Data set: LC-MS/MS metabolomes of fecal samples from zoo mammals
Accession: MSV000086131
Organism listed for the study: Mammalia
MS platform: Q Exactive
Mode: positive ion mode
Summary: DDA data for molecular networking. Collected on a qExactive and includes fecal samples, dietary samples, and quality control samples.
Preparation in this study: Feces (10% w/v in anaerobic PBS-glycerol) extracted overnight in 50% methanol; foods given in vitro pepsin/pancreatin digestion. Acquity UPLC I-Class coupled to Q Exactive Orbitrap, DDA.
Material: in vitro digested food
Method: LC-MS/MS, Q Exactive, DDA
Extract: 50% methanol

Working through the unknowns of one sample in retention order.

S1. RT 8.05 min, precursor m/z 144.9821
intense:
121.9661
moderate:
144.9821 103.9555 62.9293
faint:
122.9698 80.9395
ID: Reads as inorganic or metal-containing ion.

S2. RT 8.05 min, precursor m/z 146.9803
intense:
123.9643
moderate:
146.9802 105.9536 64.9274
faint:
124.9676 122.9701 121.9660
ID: Likely magnesium adduct ion: MgC2H4N2O2Cl+.

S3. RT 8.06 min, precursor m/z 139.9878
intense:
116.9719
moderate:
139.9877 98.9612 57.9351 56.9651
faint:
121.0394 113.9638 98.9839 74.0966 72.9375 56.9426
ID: Reads as inorganic or metal-containing ion.

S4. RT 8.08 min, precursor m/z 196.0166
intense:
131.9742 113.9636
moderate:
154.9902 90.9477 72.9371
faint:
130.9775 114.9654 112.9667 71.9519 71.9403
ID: Reads as inorganic or metal-containing ion.

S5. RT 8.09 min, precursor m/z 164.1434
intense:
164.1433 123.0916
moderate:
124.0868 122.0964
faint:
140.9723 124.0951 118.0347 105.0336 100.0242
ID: Ion C11H18N+, likely [M+H]+ of C11H17N; structure open.

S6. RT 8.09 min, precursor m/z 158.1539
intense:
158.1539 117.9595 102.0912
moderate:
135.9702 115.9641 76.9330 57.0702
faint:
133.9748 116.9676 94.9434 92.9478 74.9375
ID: Ion formula probably C9H20NO+.

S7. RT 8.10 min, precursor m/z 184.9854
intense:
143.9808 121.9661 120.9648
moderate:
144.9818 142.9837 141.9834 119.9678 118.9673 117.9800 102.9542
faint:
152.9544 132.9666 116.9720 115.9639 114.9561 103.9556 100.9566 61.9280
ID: Reads as inorganic or metal-containing ion.

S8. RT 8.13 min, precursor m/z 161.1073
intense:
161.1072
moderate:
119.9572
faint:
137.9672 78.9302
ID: The ion is C10H13N2+. A better scan would help confirm this.
